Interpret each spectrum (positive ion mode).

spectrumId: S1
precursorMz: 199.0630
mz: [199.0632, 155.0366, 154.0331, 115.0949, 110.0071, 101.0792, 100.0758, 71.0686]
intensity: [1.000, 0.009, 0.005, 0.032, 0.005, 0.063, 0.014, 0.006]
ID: Composition C6H13FNO3S+; not identified further. The selected precursor is its M+1 isotope peak. Eluted at 372 s. Collision energy 30.

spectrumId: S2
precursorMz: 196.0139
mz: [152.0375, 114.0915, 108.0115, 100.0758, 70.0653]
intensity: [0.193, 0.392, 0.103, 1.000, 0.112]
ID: Unknown. The spectrum may be mixed. Eluted at 373 s. Collision energy 30.

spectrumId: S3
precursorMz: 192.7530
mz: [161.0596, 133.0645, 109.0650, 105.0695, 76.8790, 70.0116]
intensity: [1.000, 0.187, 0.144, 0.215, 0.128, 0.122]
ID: Unassigned. Eluted at 373 s. Collision energy 30.

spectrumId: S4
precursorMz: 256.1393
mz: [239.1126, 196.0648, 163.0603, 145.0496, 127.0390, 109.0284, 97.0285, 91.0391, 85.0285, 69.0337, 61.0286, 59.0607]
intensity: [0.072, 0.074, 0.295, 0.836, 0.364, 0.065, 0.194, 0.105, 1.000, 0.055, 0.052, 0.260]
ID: Tentatively 2-Hydroxypropyl beta-D-glucopyranoside, CC(O)COC1OC(CO)C(O)C(O)C1O or a related isomer (C9H18O7, [M+NH4]+). Likely class: Organooxygen compounds. Eluted at 376 s. Collision energy 30.
Assigned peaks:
m/z 239.1126 C9H19O7+ (NH3 lost)
m/z 163.0603 C6H11O5+ (C3H11NO2 lost)
m/z 145.0496 C6H9O4+ (C3H13NO3 lost)
m/z 127.0390 C6H7O3+ (C3H15NO4 lost)
m/z 109.0284 C6H5O2+ (C3H17NO5 lost)
m/z 97.0285 C5H5O2+ (C4H17NO5 lost)
m/z 91.0391 C3H7O3+ (C6H15NO4 lost)
m/z 85.0285 C4H5O2+ (C5H17NO5 lost)
m/z 69.0337 C4H5O+ (C5H17NO6 lost)
m/z 61.0286 C2H5O2+ (C7H17NO5 lost)
Structure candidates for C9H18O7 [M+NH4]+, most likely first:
2-Hydroxypropyl beta-D-glucopyranoside, CC(O)COC1OC(CO)C(O)C(O)C1O 24%
none of these 76%

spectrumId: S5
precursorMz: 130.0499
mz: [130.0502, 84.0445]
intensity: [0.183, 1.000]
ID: Ion C5H8NO3+, likely [M+H]+ of C5H7NO3; structure open. Eluted at 378 s. Collision energy 30.
Assigned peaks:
m/z 130.0502 C5H8NO3+ (precursor)
m/z 84.0445 C4H6NO+ (CH2O2 lost)
Structure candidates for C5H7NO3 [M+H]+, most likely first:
Pyroglutamic acid, O=C1CCC(C(=O)O)N1 31%
2-methylidene-1,3-oxazolidine-4-carboxylic acid, C=C1NC(C(=O)O)CO1 6%
none of these 63%

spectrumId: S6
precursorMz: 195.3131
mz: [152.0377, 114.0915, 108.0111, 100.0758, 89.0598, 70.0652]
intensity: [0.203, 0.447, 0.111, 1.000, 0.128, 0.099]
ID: Not annotated. Eluted at 378 s. Collision energy 30.

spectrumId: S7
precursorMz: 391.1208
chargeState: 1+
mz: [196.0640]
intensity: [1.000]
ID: Likely MES, O=S(=O)(O)CCN1CCOCC1 (C6H13NO4S, [2M+H]+). This ion alone may not settle the call. Eluted at 378 s. Collision energy 30.
Assigned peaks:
m/z 196.0640 C6H14NO4S+ (C6H13NO4S lost)

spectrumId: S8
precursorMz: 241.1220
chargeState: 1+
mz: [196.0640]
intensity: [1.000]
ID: Composition C8H21N2O4S+; not identified further. A better scan would help confirm this. Eluted at 378 s. Collision energy 30.
Assigned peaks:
m/z 196.0640 C6H14NO4S+ (C2H7N lost)

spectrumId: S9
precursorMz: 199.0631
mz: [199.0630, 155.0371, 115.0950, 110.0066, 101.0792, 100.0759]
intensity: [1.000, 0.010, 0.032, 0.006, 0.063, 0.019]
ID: Composition C6H13FNO3S+; not identified further. The selected precursor is its M+1 isotope peak. Eluted at 379 s. Collision energy 30.

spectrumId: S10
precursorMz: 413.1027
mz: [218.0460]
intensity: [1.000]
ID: [2M+Na]+ of C6H13NO4S; probably MES, O=S(=O)(O)CCN1CCOCC1 or a near isomer. This ion alone may not settle the call. Eluted at 380 s. Collision energy 30.
Assigned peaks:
m/z 218.0460 C6H13NNaO4S+ (C6H13NO4S lost)

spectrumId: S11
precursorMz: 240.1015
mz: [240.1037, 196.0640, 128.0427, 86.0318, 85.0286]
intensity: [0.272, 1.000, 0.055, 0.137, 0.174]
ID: Ranked ion formulas (unconfirmed): C7H18N3O4S+, score 0.62. Top candidate: [M+H]+ of C7H17N3O4S. Assuming C7H18N3O4S+: fragments: 196.0640 C6H14NO4S+, 85.0286 C4H5O2+. Eluted at 381 s. Collision energy 30.

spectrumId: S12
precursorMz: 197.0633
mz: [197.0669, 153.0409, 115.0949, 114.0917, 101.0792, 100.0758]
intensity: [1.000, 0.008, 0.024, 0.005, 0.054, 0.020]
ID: Unknown. The spectrum may be mixed. Eluted at 381 s. Collision energy 30.

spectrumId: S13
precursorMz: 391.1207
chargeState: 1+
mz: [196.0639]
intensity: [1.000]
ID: Likely MES, O=S(=O)(O)CCN1CCOCC1 (C6H13NO4S, [2M+H]+). This ion alone may not settle the call. Eluted at 382 s. Collision energy 30.
Assigned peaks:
m/z 196.0639 C6H14NO4S+ (C6H13NO4S lost)

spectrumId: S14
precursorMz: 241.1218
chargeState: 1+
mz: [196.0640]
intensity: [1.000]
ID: Composition C8H21N2O4S+; not identified further. A better scan would help confirm this. Eluted at 382 s. Collision energy 30.
Assigned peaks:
m/z 196.0640 C6H14NO4S+ (C2H7N lost)

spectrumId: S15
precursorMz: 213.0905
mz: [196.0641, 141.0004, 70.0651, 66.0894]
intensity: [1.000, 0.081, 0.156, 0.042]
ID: Ion formula probably C6H17N2O4S+. Eluted at 382 s. Collision energy 30.
Assigned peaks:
m/z 196.0641 C6H14NO4S+ (NH3 lost)
m/z 70.0651 C4H8N+ (C2H9NO4S lost)
Structure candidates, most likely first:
MES, O=S(=O)(O)CCN1CCOCC1 as [M+NH4]+ 30%
NCCC(O)CNCCS(=O)(=O)O as [M+H]+ (in silico) 5%
NCCCNCC(O)CS(=O)(=O)O as [M+H]+ (in silico) 4%
NCCN(CCO)CCS(=O)(=O)O as [M+H]+ (in silico) 3%
none of these 58%

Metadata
Sample origin: Arabidopsis thaliana
Acquired on: Thermo Q Exactive HF hybrid Orbitrap
Sample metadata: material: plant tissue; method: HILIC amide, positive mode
Data set: Arabidopsis Nit1 knockout metabolomics
